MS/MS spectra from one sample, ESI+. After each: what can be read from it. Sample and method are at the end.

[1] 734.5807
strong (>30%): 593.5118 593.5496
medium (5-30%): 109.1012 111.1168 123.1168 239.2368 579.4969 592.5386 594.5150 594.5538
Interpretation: By mass alone: 123.1168 C9H15+, 111.1168 C8H15+, 109.1012 C8H13+. Ranked ion formulas (unconfirmed): C39H81N3O7P+, score 0.16. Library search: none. Eluted at 10.8 min.

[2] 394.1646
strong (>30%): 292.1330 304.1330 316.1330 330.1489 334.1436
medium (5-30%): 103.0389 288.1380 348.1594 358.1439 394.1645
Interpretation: Mass differences fit 2 H2O to 358.1439, CH2O2 to 348.1594, C2H4O2 to 334.1436, CH2O2 + H2O to 330.1489. C23H24NO5+; most likely C23H23NO5 as [M+H]+. No structure assigned. (p = 0.73). Eluted at 5.1 min.

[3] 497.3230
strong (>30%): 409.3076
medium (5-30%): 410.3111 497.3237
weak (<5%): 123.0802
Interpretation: No confident formula. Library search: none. Eluted at 7.3 min.

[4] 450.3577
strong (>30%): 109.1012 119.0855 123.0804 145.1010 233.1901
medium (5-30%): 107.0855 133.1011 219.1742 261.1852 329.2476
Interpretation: Best ion formula, uncertain: C27H48NO4+. (p = 0.69). Eluted at 7.6 min.

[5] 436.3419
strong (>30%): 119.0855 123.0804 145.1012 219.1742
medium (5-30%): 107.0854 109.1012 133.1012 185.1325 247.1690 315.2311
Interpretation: Best ion formula, uncertain: C26H46NO4+. (p = 0.86). Eluted at 7.4 min.
Possible structures for C26H42O4 [M+NH4]+ (probability): Maxacalcitol, C=C1C(=CC=C2CCCC3(C)C2CCC3C(C)OCCC(C)(C)O)CC(O)CC1O (30%); not listed (70%)

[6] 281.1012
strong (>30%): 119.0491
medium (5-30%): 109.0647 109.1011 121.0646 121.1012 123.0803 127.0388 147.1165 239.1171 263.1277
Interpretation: Mass differences fit C6H10O5 to 119.0491. Best ion formula, uncertain: C14H17O6+. (p = 0.58). Eluted at 5.9 min.

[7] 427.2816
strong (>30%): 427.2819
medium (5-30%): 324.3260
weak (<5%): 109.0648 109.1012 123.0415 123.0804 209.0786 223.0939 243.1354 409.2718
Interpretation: By mass alone: 109.1012 C8H13+. No confident formula. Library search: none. Eluted at 7.6 min.

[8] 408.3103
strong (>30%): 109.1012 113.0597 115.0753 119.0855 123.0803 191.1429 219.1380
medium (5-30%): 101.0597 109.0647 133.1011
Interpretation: Best ion formula, uncertain: C24H42NO4+. (p = 0.80). Eluted at 6.7 min.

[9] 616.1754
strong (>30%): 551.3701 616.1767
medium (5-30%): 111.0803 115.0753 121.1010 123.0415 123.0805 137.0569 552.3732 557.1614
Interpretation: By mass alone: 121.1010 C9H13+. No confident formula. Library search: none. Eluted at 7.1 min.

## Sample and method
Organism or sample type: Streptomyces sp.
MS platform: Q Exactive
Extract: methanol
Medium: ISP-2 agar
Material: culture extract
Method: C18 reversed phase, positive mode DDA, Q Exactive
Time: 14 days
Dataset: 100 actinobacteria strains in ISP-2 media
